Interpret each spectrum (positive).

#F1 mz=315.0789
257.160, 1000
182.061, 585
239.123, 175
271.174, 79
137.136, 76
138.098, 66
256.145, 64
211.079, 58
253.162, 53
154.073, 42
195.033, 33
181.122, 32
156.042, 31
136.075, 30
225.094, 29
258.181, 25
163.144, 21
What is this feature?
Ion formula probably C10H16N2NaO8+. This scan alone may not settle the call. Some main peaks are unassigned, so the spectrum may be mixed. It comes off at 2.3 min.

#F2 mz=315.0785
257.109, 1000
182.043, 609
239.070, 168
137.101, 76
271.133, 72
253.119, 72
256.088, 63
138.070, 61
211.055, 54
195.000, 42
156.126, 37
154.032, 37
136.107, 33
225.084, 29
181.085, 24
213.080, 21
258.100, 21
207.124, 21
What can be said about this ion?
Ion formula probably C10H16N2NaO8+. Some main peaks are unassigned, so the spectrum may be mixed. It comes off at 2.2 min.

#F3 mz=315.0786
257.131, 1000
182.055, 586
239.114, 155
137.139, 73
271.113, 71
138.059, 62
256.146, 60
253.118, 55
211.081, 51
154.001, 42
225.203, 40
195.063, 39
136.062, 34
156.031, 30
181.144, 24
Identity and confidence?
Ion formula probably C10H16N2NaO8+. This scan alone may not settle the call. Some main peaks are unassigned, so the spectrum may be mixed. It comes off at 2.3 min.

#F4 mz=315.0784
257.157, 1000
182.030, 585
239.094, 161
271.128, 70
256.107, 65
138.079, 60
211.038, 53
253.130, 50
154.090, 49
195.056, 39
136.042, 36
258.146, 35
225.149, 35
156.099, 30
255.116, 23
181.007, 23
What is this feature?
Ion formula probably C10H16N2NaO8+. This scan alone may not settle the call. Some main peaks are unassigned, so the spectrum may be mixed. It comes off at 2.2 min.

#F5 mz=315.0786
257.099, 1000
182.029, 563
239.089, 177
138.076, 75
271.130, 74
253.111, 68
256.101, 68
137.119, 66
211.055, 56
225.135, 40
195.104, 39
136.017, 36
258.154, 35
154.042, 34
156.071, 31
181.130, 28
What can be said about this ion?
Ion formula probably C10H16N2NaO8+. This scan alone may not settle the call. Some main peaks are unassigned, so the spectrum may be mixed. It comes off at 2.2 min.

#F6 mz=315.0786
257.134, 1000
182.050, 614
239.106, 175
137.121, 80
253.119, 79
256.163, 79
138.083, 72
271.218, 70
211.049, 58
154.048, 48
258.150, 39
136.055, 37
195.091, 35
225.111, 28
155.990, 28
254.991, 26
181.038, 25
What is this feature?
Ion formula probably C10H16N2NaO8+. This scan alone may not settle the call. Some main peaks are unassigned, so the spectrum may be mixed. It comes off at 2.1 min.

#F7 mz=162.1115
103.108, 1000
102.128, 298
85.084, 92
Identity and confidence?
Ion formula probably C7H16NO3+. This scan alone may not settle the call. Some main peaks are unassigned, so the spectrum may be mixed. It comes off at 2.2 min.

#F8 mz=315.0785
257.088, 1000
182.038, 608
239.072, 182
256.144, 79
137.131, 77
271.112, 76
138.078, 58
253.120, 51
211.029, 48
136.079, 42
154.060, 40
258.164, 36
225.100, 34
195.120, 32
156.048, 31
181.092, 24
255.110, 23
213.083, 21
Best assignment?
[M+Na]+ of C10H16N2O8, probably EDTA, O=C(O)CN(CCN(CC(=O)O)CC(=O)O)CC(=O)O. This scan alone may not settle the call. (p = 0.84). It comes off at 2.2 min.
Possible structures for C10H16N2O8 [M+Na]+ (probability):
- EDTA, O=C(O)CN(CCN(CC(=O)O)CC(=O)O)CC(=O)O 84%
- not listed 16%

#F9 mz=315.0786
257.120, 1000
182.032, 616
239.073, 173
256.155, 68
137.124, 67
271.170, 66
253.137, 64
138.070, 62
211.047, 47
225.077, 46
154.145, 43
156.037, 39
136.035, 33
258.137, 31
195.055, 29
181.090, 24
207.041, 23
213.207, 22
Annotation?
Ion formula probably C10H16N2NaO8+. This scan alone may not settle the call. Some main peaks are unassigned, so the spectrum may be mixed. It comes off at 2.2 min.

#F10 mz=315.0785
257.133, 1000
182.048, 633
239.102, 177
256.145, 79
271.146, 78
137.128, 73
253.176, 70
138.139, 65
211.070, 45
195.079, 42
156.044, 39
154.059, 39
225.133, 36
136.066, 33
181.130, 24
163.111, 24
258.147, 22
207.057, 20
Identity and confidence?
Ion formula probably C10H16N2NaO8+. This scan alone may not settle the call. Some main peaks are unassigned, so the spectrum may be mixed. It comes off at 2.2 min.

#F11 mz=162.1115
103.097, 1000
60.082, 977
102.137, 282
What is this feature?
Ion formula C7H16NO3+; adduct and structure open. This scan alone may not settle the call. Some main peaks are unassigned, so the spectrum may be mixed. It comes off at 2.2 min.

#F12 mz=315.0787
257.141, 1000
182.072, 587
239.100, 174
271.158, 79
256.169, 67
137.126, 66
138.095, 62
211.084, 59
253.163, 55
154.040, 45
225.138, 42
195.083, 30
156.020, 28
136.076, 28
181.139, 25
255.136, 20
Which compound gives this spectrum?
Ion formula probably C10H16N2NaO8+. This scan alone may not settle the call. Some main peaks are unassigned, so the spectrum may be mixed. It comes off at 2.3 min.

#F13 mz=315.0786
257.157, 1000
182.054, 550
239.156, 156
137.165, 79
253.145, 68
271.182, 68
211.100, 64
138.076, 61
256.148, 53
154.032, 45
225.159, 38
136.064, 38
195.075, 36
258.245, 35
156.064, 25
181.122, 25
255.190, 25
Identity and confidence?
Ion formula probably C10H16N2NaO8+. This scan alone may not settle the call. Some main peaks are unassigned, so the spectrum may be mixed. It comes off at 2.2 min.

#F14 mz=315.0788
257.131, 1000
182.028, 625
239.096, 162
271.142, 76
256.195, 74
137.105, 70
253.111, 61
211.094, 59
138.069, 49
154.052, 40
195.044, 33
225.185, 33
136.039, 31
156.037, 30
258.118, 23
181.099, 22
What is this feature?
Ion formula C10H16N2NaO8+; adduct and structure open. This scan alone may not settle the call. Some main peaks are unassigned, so the spectrum may be mixed. It comes off at 2.3 min.

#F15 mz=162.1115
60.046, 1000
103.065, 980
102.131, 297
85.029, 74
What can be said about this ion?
Ion formula probably C7H16NO3+. This scan alone may not settle the call. Some main peaks are unassigned, so the spectrum may be mixed. It comes off at 2.2 min.

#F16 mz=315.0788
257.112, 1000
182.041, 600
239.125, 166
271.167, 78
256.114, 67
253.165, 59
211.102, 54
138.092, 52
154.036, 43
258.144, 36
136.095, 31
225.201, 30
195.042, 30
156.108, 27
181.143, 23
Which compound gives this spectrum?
Ion formula probably C10H16N2NaO8+. This scan alone may not settle the call. Some main peaks are unassigned, so the spectrum may be mixed. It comes off at 2.3 min.

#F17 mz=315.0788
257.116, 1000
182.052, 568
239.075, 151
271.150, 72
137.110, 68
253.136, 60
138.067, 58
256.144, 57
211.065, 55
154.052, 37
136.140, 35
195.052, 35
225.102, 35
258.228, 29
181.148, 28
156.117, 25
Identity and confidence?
Ion formula probably C10H16N2NaO8+. This scan alone may not settle the call. Some main peaks are unassigned, so the spectrum may be mixed. It comes off at 2.3 min.

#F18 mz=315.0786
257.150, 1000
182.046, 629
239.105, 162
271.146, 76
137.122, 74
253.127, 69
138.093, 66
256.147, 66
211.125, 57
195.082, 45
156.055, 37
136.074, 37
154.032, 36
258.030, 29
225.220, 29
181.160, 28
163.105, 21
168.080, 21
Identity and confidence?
Ion formula probably C10H16N2NaO8+. This scan alone may not settle the call. Some main peaks are unassigned, so the spectrum may be mixed. It comes off at 2.2 min.

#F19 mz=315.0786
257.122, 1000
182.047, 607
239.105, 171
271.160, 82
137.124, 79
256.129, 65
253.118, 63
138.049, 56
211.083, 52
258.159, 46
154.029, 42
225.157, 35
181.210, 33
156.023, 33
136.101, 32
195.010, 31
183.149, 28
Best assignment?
Ion formula probably C10H16N2NaO8+. Some main peaks are unassigned, so the spectrum may be mixed. It comes off at 2.3 min.

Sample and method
Acquired on: LTQ Orbitrap Velos (Thermo Scientific)
Run type: pooled QC
Project: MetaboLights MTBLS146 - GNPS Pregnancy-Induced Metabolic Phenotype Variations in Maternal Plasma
